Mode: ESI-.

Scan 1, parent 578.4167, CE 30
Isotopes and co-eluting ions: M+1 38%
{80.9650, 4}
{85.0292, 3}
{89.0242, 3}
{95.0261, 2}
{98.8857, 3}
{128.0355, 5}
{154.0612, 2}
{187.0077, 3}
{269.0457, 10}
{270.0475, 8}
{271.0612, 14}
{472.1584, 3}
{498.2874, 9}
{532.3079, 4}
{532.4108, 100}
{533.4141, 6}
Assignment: Mass differences fit CH2O2 to 532.4108. Formula candidates: C32H56N3O6-, score 0.67. Assuming C32H56N3O6-: assigned ions: 532.4108 C31H54N3O4-, 271.0612 C15H11O5-, 269.0457 C15H9O5-, 128.0355 C5H6NO3-. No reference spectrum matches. RT 224 s.

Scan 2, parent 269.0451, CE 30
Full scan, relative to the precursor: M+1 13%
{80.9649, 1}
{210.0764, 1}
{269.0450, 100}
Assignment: The ion is C15H9O5-. May be an in-source fragment. RT 224 s.

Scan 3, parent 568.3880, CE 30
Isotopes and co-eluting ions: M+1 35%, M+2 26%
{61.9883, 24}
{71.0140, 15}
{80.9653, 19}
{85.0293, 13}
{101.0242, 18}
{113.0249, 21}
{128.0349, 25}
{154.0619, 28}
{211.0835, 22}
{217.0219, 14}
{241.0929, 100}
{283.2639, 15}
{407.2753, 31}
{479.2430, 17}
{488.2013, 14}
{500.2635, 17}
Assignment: Small ions: 154.0619 C6H8N3O2-, 128.0349 C5H6NO3-, 101.0242 C4H5O3-, 85.0293 C4H5O2-, 71.0140 C3H3O2-. No formula scored well. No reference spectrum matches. RT 225 s.

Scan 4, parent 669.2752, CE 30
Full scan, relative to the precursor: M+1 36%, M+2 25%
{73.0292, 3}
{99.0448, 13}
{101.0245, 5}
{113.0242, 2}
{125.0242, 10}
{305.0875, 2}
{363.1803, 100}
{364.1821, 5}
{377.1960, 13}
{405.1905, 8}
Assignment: Likely formula C32H46O15 ([M-H]-, ion C32H45O15-). (p = 0.84). RT 225 s.
Peaks:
m/z 99.0448 C5H7O2-
m/z 101.0245 C4H5O3-
m/z 125.0242 C6H5O3-
m/z 363.1803 C20H27O6-
m/z 377.1960 C21H29O6-
m/z 405.1905 C22H29O7-

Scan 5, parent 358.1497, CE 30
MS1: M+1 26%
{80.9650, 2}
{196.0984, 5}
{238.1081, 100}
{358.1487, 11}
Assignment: Ion formula probably C16H24NO8-. (p = 0.83). RT 227 s.
Peaks:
m/z 196.0984 C10H14NO3- (C6H10O5 lost)
m/z 238.1081 C12H16NO4- (C4H8O4 lost)
m/z 358.1487 C16H24NO8- (precursor)

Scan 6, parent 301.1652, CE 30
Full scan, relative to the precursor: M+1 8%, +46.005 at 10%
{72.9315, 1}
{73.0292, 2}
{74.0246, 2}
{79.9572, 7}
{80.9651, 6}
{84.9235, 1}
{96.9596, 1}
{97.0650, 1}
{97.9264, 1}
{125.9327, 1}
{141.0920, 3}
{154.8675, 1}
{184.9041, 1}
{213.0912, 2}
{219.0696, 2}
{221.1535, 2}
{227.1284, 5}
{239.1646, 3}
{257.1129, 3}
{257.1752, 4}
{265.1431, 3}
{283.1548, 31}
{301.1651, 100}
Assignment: Ion formula probably C15H25O6-. (p = 0.89). RT 228 s.
Peaks:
m/z 73.0292 C3H5O2-
m/z 97.0650 C6H9O-
m/z 141.0920 C8H13O2- (C7H12O4 lost)
m/z 213.0912 C14H13O2- (CH12O4 lost)
m/z 221.1535 C14H21O2- (CH4O4 lost)
m/z 227.1284 C12H19O4- (C3H6O2 lost)
m/z 239.1646 C14H23O3- (CH2O3 lost)
m/z 257.1752 C14H25O4- (CO2 lost)
m/z 265.1431 C15H21O4- (2 H2O lost)
m/z 283.1548 C15H23O5- (H2O lost)
m/z 301.1651 C15H25O6- (precursor)

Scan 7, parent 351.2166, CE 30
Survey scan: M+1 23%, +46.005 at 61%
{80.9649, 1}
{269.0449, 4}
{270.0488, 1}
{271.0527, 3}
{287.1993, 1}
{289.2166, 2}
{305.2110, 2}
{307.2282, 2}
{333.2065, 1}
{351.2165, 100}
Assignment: Ion formula probably C20H31O5-. RT 229 s.

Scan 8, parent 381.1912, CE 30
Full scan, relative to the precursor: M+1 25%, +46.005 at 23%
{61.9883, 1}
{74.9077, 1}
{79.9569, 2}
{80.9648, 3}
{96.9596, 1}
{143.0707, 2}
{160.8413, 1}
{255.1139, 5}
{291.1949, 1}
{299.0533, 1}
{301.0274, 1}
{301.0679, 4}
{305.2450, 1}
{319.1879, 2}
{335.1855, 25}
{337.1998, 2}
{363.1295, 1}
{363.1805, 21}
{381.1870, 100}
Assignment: Mass differences fit H2O to 363.1805, CH2O2 to 335.1855. Formula candidates: C20H29O7-, score 0.97. Assuming C20H29O7-: fragments: 363.1805 C20H27O6-, 335.1855 C19H27O5-, 143.0707 C7H11O3-. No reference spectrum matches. RT 229 s.

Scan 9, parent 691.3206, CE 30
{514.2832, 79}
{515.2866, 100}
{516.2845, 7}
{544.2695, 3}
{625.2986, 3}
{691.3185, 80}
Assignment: Likely formula C32H53NO13S ([M-H]-, ion C32H52NO13S-). The selected precursor is its M+1 isotope peak. (p = 0.70). RT 230 s.

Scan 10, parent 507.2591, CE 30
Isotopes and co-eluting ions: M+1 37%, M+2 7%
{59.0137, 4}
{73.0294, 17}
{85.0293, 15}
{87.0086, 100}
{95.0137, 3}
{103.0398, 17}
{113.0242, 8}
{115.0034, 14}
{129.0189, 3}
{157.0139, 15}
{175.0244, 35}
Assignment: Likely formula C27H40O9 ([M-H]-, ion C27H39O9-). This scan alone may not settle the call. (p = 0.78). RT 231 s.
Peaks:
m/z 73.0294 C3H5O2-
m/z 85.0293 C4H5O2-
m/z 87.0086 C3H3O3-
m/z 103.0398 C4H7O3-
m/z 113.0242 C5H5O3-
m/z 115.0034 C4H3O4-
m/z 157.0139 C6H5O5-
m/z 175.0244 C6H7O6-

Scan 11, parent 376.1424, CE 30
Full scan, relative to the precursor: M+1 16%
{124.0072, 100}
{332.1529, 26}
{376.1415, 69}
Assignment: Ion formula probably C16H26NO7S-. This scan alone may not settle the call. (p = 0.81). RT 232 s.
Peaks:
m/z 124.0072 C2H6NO3S-
m/z 332.1529 C15H26NO5S- (CO2 lost)
m/z 376.1415 C16H26NO7S- (precursor)

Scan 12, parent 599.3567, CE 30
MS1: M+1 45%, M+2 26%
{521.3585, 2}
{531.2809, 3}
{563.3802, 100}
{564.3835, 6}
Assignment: Ion formula probably C30H52ClN4O6-. (p = 0.54). RT 235 s.
Peaks:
m/z 563.3802 C30H51N4O6- (HCl lost)

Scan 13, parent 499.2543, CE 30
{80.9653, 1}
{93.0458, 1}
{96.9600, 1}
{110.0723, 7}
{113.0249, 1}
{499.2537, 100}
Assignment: Small ions: 110.0723 C5H8N3-, 93.0458 C5H5N2-. No formula scored well. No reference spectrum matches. RT 238 s.

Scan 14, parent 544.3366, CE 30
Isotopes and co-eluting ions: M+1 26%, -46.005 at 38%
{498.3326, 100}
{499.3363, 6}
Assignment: The ion is C30H46N3O6-. Class: Steroids and steroid derivatives. This scan alone may not settle the call. (p = 0.92). RT 239 s.
Peaks:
m/z 498.3326 C29H44N3O4- (CH2O2 lost)

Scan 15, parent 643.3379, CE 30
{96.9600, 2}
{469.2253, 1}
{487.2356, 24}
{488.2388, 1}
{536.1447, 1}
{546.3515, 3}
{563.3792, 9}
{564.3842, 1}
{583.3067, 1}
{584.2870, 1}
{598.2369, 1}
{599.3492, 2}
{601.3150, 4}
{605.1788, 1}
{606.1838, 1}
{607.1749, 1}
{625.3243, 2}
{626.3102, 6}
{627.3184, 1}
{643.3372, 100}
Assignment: Mass differences fit NH3 to 626.3102. Formula candidates: C30H51N4O9S-, score 0.17. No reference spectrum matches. RT 244 s.

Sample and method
Organism: Mus musculus
Acquired on: Thermo Orbitrap Exploris 120
Study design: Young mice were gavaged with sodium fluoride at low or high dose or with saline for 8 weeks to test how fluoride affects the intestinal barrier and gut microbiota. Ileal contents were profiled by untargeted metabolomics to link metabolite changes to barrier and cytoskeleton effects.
Treatment: sodium fluoride (gavage)
Material: ileal contents
Time: 8 weeks
Strain: C57BL/6J
Dose: 24 mg/kg
Extract: 80% methanol-water
Dataset: High fluoride exposure disrupts the intestinal microbiota and induces intestinal barrier damage
